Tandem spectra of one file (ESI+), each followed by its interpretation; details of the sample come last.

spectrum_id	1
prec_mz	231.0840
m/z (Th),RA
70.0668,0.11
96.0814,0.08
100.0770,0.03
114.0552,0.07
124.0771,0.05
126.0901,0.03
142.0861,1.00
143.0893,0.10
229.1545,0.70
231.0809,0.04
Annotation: Small ions: 114.0552 C5H8NO2+. Retention time: 0.3 min.

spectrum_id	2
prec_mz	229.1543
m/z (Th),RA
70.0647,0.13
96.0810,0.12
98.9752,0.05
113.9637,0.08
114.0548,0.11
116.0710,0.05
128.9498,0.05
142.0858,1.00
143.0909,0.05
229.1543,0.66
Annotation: Main product ions: 142.0858 C7H12NO2+, 114.0548 C5H8NO2+, 96.0810 C6H10N+, 70.0647 C4H8N+. Tentatively Tmap, CC(C(=O)N1CCCC1C(=O)[O-])[N+](C)(C)C (C11H21N2O3, [M]+). Confidence 0.67. Retention time: 0.4 min.
Chance of each structure: Tmap, CC(C(=O)N1CCCC1C(=O)[O-])[N+](C)(C)C as [M]+ (67%); C[N+](C)(C)CCC(=O)N1CCCC1C(=O)O as [M]+ (in silico) (3%); something else (30%)

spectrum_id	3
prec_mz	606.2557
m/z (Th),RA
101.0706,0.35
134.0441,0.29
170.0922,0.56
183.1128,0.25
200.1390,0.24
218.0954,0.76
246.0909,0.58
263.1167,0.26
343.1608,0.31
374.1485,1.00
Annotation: Small ions: 170.0922 C7H12N3O2+, 101.0706 C4H9N2O+. Candidate ion formulas, none certain: C31H36N5O8+ (score 0.34, explains 89%). Retention time: 1.4 min.

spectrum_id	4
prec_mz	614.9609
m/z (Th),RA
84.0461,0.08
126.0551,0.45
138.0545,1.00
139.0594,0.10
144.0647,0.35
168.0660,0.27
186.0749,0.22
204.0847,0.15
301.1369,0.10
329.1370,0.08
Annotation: Small ions: 144.0647 C6H10NO3+, 138.0545 C7H8NO2+, 126.0551 C6H8NO2+. Retention time: 2.8 min.

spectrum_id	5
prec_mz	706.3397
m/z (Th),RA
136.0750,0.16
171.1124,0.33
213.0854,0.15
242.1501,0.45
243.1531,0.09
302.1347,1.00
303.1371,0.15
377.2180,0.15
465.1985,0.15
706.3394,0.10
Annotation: Small ions: 171.1124 C8H15N2O2+, 136.0750 C8H10NO+. Often a marker: 136.0750 (tyrosine immonium); isomers are possible. Retention time: 3.1 min.

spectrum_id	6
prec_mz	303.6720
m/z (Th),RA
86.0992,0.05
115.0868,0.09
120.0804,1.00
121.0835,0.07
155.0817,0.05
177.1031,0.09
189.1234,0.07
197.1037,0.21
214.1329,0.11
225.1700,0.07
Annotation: No confident match or formula. Retention time: 3.2 min.

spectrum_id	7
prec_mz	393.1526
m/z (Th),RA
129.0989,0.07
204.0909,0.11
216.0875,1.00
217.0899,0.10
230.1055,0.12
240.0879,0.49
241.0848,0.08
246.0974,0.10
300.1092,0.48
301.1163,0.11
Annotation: Fragment formulas: 240.0879 C12H10N5O+, 216.0875 C10H10N5O+. Tentatively COC(=O)NC(C(=O)OC)C(O)Cc1c(C)nc2n(C)c3nc[nH]c3c(=O)n12 (C16H20N6O6, [M+H]+). Confidence 0.64. Retention time: 3.3 min.
Chance of each structure for C16H20N6O6 [M+H]+: COC(=O)NC(C(=O)OC)C(O)Cc1c(C)nc2n(C)c3nc[nH]c3c(=O)n12 (64%); COC(=O)NC(CC(O)c1c(C)nc2n(C)c3nc[nH]c3c(=O)n12)C(=O)OC (in silico) (3%); something else (33%)

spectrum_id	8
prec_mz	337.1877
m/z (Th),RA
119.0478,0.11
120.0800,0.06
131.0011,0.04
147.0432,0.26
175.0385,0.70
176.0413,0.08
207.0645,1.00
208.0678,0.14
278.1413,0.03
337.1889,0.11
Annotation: Main product ions: 207.0645 C11H11O4+, 175.0385 C10H7O3+, 147.0432 C9H7O2+, 120.0800 C8H10N+. Tentatively Sinapoylagmatine, COc1cc(C=CC(=O)NCCCCN=C(N)N)cc(OC)c1O (C16H24N4O4, [M+H]+). Confidence 0.54. Retention time: 3.3 min.
Chance of each structure for C16H24N4O4 [M+H]+: Sinapoylagmatine, COc1cc(C=CC(=O)NCCCCN=C(N)N)cc(OC)c1O (54%); something else (46%)

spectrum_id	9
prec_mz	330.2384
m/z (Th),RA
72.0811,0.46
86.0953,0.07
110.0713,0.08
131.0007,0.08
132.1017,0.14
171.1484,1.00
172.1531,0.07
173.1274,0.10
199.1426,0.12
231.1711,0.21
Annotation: C16H32N3O4+; most likely C16H31N3O4 as [M+H]+. No structure assigned. Confidence 0.96. Retention time: 3.4 min.
Chance of each structure for C16H31N3O4 [M+H]+: Val-Val-Leu, CC(C)CC(NC(=O)C(NC(=O)C(N)C(C)C)C(C)C)C(=O)O (29%); Val-Val-Ile, CCC(C)C(NC(=O)C(NC(=O)C(N)C(C)C)C(C)C)C(=O)O (18%); something else (53%)

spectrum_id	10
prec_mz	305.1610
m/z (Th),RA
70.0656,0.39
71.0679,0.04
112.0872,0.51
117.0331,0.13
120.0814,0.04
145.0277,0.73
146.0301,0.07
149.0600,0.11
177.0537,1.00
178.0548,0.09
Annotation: C15H21N4O3+; most likely C15H20N4O3 as [M+H]+. No structure assigned. Likely class: Cinnamic acids and derivatives. Confidence 0.80. Retention time: 3.6 min.
Chance of each structure for C15H20N4O3 [M+H]+: COc1cc(C=CC(=O)NC2CCCN2C(=N)N)ccc1O (in silico) (17%); COc1ccc(C=CC(=O)NC2CCCN2C(=N)N)cc1O (6%); something else (77%)

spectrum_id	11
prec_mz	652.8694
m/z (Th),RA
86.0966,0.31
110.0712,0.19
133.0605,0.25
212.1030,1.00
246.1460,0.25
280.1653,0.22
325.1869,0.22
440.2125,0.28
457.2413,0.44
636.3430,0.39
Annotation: Small ions: 110.0712 C5H8N3+, 86.0966 C5H12N+. Often a marker: 110.0712 (histidine immonium), 86.0966 (leucine or isoleucine immonium); isomers are possible. Retention time: 3.9 min.

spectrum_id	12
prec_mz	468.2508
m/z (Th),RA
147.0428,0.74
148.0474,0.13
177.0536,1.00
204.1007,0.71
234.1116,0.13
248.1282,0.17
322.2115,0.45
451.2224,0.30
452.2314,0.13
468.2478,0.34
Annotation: Losses from the precursor: NH3 to 451.2224. Fragments: 451.2224 C26H31N2O5+, 322.2115 C17H28N3O3+, 248.1282 C14H18NO3+, 234.1116 C13H16NO3+, 204.1007 C12H14NO2+, 177.0536 C10H9O3+. Tentatively COc1cc(C=CC(=O)NCCCCN(CCCN)C(=O)C=Cc2ccc(O)cc2)ccc1O or a related isomer (C26H33N3O5, [M+H]+). Confidence 0.53. Retention time: 4.0 min.
Chance of each structure for C26H33N3O5 [M+H]+: COc1cc(C=CC(=O)NCCCCN(CCCN)C(=O)C=Cc2ccc(O)cc2)ccc1O (12%); COc1cc(C=CC(=O)NCCCCNCCCNC(=O)C=Cc2ccc(O)cc2)ccc1O (11%); COc1cc(C=CC(=O)N(CCCCN)CCCNC(=O)C=Cc2ccc(O)cc2)ccc1O (10%); COc1cc(C=CC(=O)NCCCNCCCCNC(=O)C=Cc2ccc(O)cc2)ccc1O (5%); something else (62%)

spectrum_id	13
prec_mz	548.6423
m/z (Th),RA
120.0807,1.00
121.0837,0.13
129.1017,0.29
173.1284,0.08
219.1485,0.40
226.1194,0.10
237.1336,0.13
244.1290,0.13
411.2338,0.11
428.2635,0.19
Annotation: Small ions: 173.1284 C8H17N2O2+, 129.1017 C6H13N2O+, 120.0807 C8H10N+. Often a marker: 120.0807 (phenylalanine immonium); isomers are possible. Retention time: 4.1 min.

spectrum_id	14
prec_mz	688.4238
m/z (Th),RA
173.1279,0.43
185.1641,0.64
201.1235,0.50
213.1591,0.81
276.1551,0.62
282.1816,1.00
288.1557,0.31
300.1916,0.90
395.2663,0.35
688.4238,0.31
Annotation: Small ions: 173.1279 C8H17N2O2+. Retention time: 4.2 min.

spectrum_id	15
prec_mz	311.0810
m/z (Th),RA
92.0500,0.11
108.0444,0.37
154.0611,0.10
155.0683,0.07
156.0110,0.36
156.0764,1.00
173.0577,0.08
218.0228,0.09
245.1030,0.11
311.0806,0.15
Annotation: Fragment formulas: 156.0764 C6H10N3O2+, 108.0444 C6H6NO+. [M+H]+ of C12H14N4O4S, probably Sulfadimethoxine, COc1cc(NS(=O)(=O)c2ccc(N)cc2)nc(OC)n1. Confidence 0.79. Retention time: 4.4 min.
Chance of each structure for C12H14N4O4S [M+H]+: Sulfadimethoxine, COc1cc(NS(=O)(=O)c2ccc(N)cc2)nc(OC)n1 (79%); sulphamoprine, COc1cc(OC)nc(NS(=O)(=O)c2ccc(N)cc2)n1 (9%); Sulfadoxine, COc1ncnc(NS(=O)(=O)c2ccc(N)cc2)c1OC (5%); something else (7%)

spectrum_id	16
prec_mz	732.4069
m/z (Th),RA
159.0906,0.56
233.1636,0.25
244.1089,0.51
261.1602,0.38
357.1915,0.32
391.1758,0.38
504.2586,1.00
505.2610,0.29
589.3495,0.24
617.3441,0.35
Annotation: Fragment formulas: 504.2586 C28H34N5O4+, 261.1602 C15H21N2O2+, 159.0906 C10H11N2+. Ion formula probably C39H54N7O7+. Confidence 0.52. Retention time: 4.8 min.
Chance of each structure for C39H53N7O7 [M+H]+: CCC(C)C(NC(=O)C(CC(C)C)NC(=O)C(Cc1c[nH]c2ccccc12)NC(=O)CNC(=O)C(N)Cc1ccccc1)C(=O)N1CCCC1C(=O)O (in silico) (12%); something else (88%)

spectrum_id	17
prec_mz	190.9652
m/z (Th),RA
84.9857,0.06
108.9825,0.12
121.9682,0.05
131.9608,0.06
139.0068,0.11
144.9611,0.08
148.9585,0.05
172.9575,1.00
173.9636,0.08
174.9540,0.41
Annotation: C7H5Cl2O2+; most likely C7H4Cl2O2 as [M+H]+. No structure assigned. Retention time: 4.9 min.

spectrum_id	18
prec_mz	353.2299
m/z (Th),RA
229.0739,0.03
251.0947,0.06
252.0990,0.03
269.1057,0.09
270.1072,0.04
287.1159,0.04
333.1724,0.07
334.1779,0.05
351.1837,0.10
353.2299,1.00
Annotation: Ion formula probably C18H34NaO5+. Retention time: 5.2 min.

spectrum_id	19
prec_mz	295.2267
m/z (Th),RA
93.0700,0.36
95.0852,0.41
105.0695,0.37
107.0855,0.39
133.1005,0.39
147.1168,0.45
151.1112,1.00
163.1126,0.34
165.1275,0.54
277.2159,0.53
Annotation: Losses from the precursor: H2O to 277.2159. A weak lead: FA 18:3;O, C18H30O3, [M+H]+. A better scan would help confirm this. Confidence 0.66. Retention time: 5.2 min.

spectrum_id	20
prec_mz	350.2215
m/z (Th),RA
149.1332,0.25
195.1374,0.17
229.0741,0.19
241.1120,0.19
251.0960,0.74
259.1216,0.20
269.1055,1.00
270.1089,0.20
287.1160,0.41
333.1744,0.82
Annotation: Unassigned. Retention time: 5.2 min.

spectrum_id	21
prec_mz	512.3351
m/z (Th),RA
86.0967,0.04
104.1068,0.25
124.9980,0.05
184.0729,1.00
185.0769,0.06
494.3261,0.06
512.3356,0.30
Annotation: Fragments: 184.0729 C5H15NO4P+, 104.1068 C5H14NO+. A weak lead: LPC 16:0;O, C24H50NO8P, [M+H]+. Confidence 0.98. Retention time: 5.9 min.

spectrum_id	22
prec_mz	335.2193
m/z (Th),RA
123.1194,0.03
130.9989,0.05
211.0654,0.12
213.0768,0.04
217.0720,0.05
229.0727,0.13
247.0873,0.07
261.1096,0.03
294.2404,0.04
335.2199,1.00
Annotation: The ion is C18H32NaO4+. A better scan would help confirm this. Retention time: 6.4 min.

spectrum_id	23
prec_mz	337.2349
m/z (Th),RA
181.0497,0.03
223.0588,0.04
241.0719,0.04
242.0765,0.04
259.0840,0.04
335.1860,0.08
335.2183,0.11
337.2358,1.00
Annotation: Ion formula probably C18H34NaO4+. Retention time: 6.4 min.

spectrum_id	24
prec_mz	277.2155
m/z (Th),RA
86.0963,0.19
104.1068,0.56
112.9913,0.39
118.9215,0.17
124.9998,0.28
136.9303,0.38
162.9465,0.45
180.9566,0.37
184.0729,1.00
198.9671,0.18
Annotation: Small ions: 86.0963 C5H12N+. Retention time: 6.5 min.

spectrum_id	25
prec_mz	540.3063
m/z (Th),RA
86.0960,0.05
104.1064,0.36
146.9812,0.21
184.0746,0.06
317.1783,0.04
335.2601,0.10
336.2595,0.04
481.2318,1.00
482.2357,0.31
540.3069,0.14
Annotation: Losses from the precursor: C3H9N to 481.2318. Peaks explained: 481.2318 C23H39NaO7P+, 184.0746 C12H10NO+, 146.9812 C2H5NaO4P+, 104.1064 C5H14NO+. C26H48NNaO7P+; most likely C26H48NO7P as [M+Na]+. No structure assigned. Confidence 0.96. Retention time: 6.5 min.

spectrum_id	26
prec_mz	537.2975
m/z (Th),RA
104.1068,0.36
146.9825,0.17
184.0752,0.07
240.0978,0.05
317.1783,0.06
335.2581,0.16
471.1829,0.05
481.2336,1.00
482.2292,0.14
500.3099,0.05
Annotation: Losses from the precursor: C4H8 to 481.2336. Small ions: 104.1068 C5H14NO+. Often a marker: 104.1068 (choline); isomers are possible. Retention time: 6.5 min.

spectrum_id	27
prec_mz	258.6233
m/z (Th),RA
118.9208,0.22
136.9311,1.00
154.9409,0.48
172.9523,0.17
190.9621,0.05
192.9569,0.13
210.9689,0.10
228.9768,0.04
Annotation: Reads as inorganic or metal-containing ion. Confidence 0.80. Retention time: 6.8 min.

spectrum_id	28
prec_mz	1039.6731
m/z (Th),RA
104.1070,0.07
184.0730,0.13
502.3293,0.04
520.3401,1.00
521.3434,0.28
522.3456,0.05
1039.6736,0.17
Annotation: Assigned ions: 184.0730 C5H15NO4P+, 104.1070 C5H14NO+. Ion formula probably C52H101N2O14P2+. Some main peaks are unassigned, so the spectrum may be mixed. Retention time: 6.8 min.

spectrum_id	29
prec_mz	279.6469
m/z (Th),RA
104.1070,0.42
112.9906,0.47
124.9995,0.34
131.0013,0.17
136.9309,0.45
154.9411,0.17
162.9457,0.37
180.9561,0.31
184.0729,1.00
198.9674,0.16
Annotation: Unassigned. Retention time: 6.8 min.

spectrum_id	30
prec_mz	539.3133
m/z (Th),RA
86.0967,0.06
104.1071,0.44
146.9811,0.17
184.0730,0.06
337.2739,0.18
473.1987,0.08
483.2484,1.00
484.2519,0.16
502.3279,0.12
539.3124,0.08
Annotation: Losses from the precursor: C4H8 to 483.2484. Ion formula probably C29H48O7P+. Another ion of the same compound would help confirm this. Confidence 0.52. Retention time: 6.8 min.

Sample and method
Source given for the study: food metagenome
MS platform: maXis
Study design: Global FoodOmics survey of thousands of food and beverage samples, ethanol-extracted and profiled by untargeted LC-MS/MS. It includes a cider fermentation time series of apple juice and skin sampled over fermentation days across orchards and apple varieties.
Extract: ethanol-water
Method: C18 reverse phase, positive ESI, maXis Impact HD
Material: food
Study: GFOP - Food - Plate1-26;28
Tags: Food, Global FoodOmics, GFOP, Beverage
Repository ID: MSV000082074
